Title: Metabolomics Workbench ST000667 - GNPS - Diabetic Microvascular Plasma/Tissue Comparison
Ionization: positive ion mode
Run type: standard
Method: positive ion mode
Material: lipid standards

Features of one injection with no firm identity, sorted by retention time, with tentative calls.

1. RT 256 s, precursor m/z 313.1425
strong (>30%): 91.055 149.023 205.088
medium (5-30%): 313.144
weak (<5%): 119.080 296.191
[M+H]+ of C19H20O4; probably Benzyl butyl phthalate, CCCCOC(=O)c1ccccc1C(=O)OCc1ccccc1 or a near isomer. Likely class: Benzene and substituted derivatives. (p = 0.81).
Peak formulas, by exact mass: 313.144 = precursor; 205.088 = C12H13O3+; 149.023 = C8H5O3+; 91.055 = C7H7+
Chance of each structure for C19H20O4 [M+H]+: 0.45 Benzyl butyl phthalate, CCCCOC(=O)c1ccccc1C(=O)OCc1ccccc1; 0.55 none of these

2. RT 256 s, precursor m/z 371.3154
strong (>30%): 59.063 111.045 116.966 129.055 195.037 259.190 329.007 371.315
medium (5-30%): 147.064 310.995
Ion C22H43O4+, likely [M+H]+ of C22H42O4; structure open.

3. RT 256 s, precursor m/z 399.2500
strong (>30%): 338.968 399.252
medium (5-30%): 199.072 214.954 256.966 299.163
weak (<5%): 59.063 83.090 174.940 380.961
Best ion formula, uncertain: C18H40O7P+.

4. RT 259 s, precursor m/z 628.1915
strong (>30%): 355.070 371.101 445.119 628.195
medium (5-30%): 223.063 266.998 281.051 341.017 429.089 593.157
Losses from the precursor: H2O + NH3 to 593.157.

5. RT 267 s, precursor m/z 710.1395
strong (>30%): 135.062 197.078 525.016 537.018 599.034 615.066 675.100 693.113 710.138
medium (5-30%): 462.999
Losses from the precursor: NH3 to 693.113, H2O + NH3 to 675.100. Formula candidates: C21H32N3O24+ 0.17.

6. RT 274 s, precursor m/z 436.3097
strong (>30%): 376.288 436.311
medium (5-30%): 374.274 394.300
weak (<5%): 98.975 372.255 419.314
Losses from the precursor: C2H2O to 394.300, C2H4O2 to 376.288. Formula candidates: C22H46NO5S+ 0.51. If C22H46NO5S+: main product ions: 394.300 C20H44NO4S+, 376.288 C20H42NO3S+, 374.274 C20H40NO3S+.

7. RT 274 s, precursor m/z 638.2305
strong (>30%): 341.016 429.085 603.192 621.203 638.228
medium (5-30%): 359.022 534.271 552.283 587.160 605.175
Reads as siloxane background ion. (p = 0.95)

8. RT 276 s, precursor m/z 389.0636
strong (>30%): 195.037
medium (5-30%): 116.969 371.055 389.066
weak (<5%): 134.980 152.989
The ion at 195.037 would be the monomer if this is a proton-bound dimer. Losses from the precursor: H2O to 371.055. Formula candidates: C18H17N2O4S2+ 0.09.

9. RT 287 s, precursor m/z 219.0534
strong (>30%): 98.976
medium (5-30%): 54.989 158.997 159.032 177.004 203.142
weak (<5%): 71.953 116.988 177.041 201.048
Reads as metal adduct ion. (p = 0.60)

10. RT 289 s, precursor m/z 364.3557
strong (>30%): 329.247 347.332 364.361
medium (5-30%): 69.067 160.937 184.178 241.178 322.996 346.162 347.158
Best ion formula, uncertain: C24H46NO+. This scan alone may not settle the call.

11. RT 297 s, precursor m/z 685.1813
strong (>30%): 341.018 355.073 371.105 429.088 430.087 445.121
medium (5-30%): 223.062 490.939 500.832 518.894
Formula candidates: C33H33O16+ 0.51; C39H29N2O10+ 0.18. The first would be C33H32O16 as [M+H]+. If C33H33O16+: assigned ions: 429.088 C14H21O15+, 371.105 C27H15O2+, 223.062 C11H11O5+.

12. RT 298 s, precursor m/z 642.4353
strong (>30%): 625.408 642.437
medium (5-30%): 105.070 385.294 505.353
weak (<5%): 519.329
Best ion formula, uncertain: C38H60NO7+. (p = 0.51).
Peak formulas, by exact mass: 642.437 = precursor; 625.408 = C38H57O7+ (NH3 lost); 505.353 = C30H49O6+; 385.294 = C22H41O5+; 105.070 = C8H9+
Chance of each structure for C38H56O7 [M+NH4]+: 0.10 CCCCCCCCCCCCCCCC(=O)OCC(O)C1OC(c2ccc(C)cc2)OC2COC(c3ccc(C)cc3)OC21 (in silico); 0.90 none of these

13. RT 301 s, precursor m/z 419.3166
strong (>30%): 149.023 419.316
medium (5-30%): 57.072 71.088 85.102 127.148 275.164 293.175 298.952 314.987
[M+H]+ of C26H42O4; probably Diisononyl phthalate, CC(C)CCCCCCOC(=O)c1ccccc1C(=O)OCCCCCCC(C)C or a near isomer. (p = 0.75).
Peak formulas, by exact mass: 419.316 = precursor; 293.175 = C17H25O4+; 275.164 = C17H23O3+; 149.023 = C8H5O3+; 127.148 = C9H19+; 85.102 = C6H13+; 71.088 = C5H11+
Chance of each structure for C26H42O4 [M+H]+: 0.75 Diisononyl phthalate, CC(C)CCCCCCOC(=O)c1ccccc1C(=O)OCCCCCCC(C)C; 0.08 Bis(3,5,5-trimethylhexyl) phthalate, CC(CCOC(=O)c1ccccc1C(=O)OCCC(C)CC(C)(C)C)CC(C)(C)C; 0.17 none of these

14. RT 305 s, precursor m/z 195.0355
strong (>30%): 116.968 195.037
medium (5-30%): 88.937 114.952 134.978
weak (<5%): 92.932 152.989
Reads as inorganic or metal-containing ion. (p = 0.80)

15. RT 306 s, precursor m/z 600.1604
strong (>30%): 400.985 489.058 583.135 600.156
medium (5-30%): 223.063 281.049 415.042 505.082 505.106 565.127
Losses from the precursor: NH3 to 583.135, H2O + NH3 to 565.127. Formula candidates: C28H30N3O10S+ 0.15.

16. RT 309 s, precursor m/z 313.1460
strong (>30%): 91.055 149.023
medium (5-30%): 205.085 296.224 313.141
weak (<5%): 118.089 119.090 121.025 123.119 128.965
[M+H]+ of C19H20O4; probably Benzyl butyl phthalate, CCCCOC(=O)c1ccccc1C(=O)OCc1ccccc1 or a near isomer. (p = 0.80).
Peak formulas, by exact mass: 313.141 = precursor; 205.085 = C12H13O3+; 149.023 = C8H5O3+; 91.055 = C7H7+
Chance of each structure for C19H20O4 [M+H]+: 0.44 Benzyl butyl phthalate, CCCCOC(=O)c1ccccc1C(=O)OCc1ccccc1; 0.56 none of these

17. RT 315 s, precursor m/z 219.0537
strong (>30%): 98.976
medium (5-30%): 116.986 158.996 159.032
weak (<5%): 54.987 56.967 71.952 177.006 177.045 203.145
Reads as metal adduct ion. (p = 0.60)

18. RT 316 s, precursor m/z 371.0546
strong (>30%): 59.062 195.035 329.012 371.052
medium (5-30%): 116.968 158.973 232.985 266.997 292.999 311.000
Reads as metal adduct ion. This scan alone may not settle the call. (p = 0.70)

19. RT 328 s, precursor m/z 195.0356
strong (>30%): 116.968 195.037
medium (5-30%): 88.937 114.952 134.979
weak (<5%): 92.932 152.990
Reads as inorganic or metal-containing ion. (p = 0.80)

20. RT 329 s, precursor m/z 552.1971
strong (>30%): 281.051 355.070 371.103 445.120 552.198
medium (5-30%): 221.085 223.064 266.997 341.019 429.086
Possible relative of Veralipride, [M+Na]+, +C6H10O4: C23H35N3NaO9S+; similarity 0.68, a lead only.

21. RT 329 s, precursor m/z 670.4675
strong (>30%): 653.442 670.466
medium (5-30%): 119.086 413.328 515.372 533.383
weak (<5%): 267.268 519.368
Ion C40H64NO7+, likely [M+NH4]+ of C40H60O7; structure open. (p = 0.79).
Peak formulas, by exact mass: 670.466 = precursor; 653.442 = C40H61O7+ (NH3 lost); 533.383 = C32H53O6+; 515.372 = C32H51O5+; 413.328 = C24H45O5+; 119.086 = C9H11+
Chance of each structure for C40H60O7 [M+NH4]+: 0.30 CCCCCCCCCCCCCCCCCC(=O)OCC(O)C1OC(c2ccc(C)cc2)OC2COC(c3ccc(C)cc3)OC21; 0.03 CCCCCCCCCCCCCCCCCC(=O)OCC(O)C1OC(c2ccc(C)c(C)c2)OC2COC(c3ccccc3)OC21 (in silico); 0.03 CCCCCCCCCCCCCCCC(=O)OCC(O)C1OC(c2ccc(CC)cc2)OC2COC(c3ccc(CC)cc3)OC21 (in silico); 0.64 none of these

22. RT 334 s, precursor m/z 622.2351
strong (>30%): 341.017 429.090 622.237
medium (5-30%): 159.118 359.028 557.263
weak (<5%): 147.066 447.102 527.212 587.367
Reads as siloxane background ion. (p = 0.95)

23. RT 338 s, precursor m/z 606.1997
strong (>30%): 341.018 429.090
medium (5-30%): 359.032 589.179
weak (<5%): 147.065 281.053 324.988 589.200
Reads as siloxane background ion. (p = 0.95)

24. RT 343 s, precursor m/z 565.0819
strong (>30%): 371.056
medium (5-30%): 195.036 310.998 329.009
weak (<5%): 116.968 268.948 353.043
Formula candidates: C27H22N2O8PS+ 0.11.

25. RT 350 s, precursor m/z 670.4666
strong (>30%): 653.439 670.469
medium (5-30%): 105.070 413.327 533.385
Tentatively CCCCCCCCCCCCCCCCCC(=O)OCC(O)C1OC(c2ccc(C)cc2)OC2COC(c3ccc(C)cc3)OC21 or a related isomer (C40H60O7, [M+NH4]+). (p = 0.59).
Peak formulas, by exact mass: 670.469 = precursor; 653.439 = C40H61O7+ (NH3 lost); 533.385 = C32H53O6+; 413.327 = C24H45O5+; 105.070 = C8H9+
Chance of each structure for C40H60O7 [M+NH4]+: 0.59 CCCCCCCCCCCCCCCCCC(=O)OCC(O)C1OC(c2ccc(C)cc2)OC2COC(c3ccc(C)cc3)OC21; 0.41 none of these

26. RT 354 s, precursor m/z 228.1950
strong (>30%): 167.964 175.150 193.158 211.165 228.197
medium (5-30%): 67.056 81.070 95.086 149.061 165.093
Ion formula C13H26NO2+; adduct and structure open.

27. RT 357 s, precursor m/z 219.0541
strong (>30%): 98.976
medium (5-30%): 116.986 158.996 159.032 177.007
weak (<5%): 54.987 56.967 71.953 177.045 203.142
Reads as metal adduct ion. (p = 0.60)

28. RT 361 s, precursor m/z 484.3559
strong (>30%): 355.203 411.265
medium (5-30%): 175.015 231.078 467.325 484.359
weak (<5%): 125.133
Formula candidates: C27H51NO4P+ 0.73. The first would be C27H50NO4P as [M+H]+. If C27H51NO4P+: peaks explained: 467.325 C27H48O4P+, 411.265 C23H40O4P+, 355.203 C19H32O4P+, 175.015 C6H8O4P+.

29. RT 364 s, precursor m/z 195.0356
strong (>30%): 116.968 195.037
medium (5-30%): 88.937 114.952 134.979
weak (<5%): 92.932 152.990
Reads as inorganic or metal-containing ion. (p = 0.80)

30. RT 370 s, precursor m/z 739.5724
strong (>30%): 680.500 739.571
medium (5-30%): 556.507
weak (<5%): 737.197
Ion C40H81N2NaO6P+, likely [M+Na]+ of C40H81N2O6P; structure open. (p = 0.89).
Peak formulas, by exact mass: 739.571 = precursor; 680.500 = C37H72NNaO6P+ (C3H9N lost)

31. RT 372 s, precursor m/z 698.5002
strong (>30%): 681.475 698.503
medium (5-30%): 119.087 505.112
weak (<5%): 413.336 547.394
Best ion formula, uncertain: C42H68NO7+. (p = 0.58).
Peak formulas, by exact mass: 698.503 = precursor; 681.475 = C42H65O7+ (NH3 lost); 119.087 = C9H11+
Chance of each structure for C42H64O7 [M+NH4]+: 0.14 CCCCCCCCCCCCCCCCCC(=O)OCC(O)C1OC(c2ccc(C)c(C)c2)OC2COC(c3ccc(C)c(C)c3)OC21; 0.86 none of these

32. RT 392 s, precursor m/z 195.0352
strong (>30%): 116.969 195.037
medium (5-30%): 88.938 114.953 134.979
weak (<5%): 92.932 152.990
Reads as inorganic or metal-containing ion. (p = 0.80)

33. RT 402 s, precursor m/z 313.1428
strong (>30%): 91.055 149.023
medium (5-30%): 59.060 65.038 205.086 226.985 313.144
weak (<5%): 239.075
[M+H]+ of C19H20O4; probably Benzyl butyl phthalate, CCCCOC(=O)c1ccccc1C(=O)OCc1ccccc1 or a near isomer. (p = 0.81).
Peak formulas, by exact mass: 313.144 = precursor; 205.086 = C12H13O3+; 149.023 = C8H5O3+; 91.055 = C7H7+; 65.038 = C5H5+
Chance of each structure for C19H20O4 [M+H]+: 0.45 Benzyl butyl phthalate, CCCCOC(=O)c1ccccc1C(=O)OCc1ccccc1; 0.55 none of these

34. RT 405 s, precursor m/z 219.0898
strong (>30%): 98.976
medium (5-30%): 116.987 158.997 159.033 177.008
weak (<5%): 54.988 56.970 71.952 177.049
Reads as metal adduct ion. (p = 0.71)
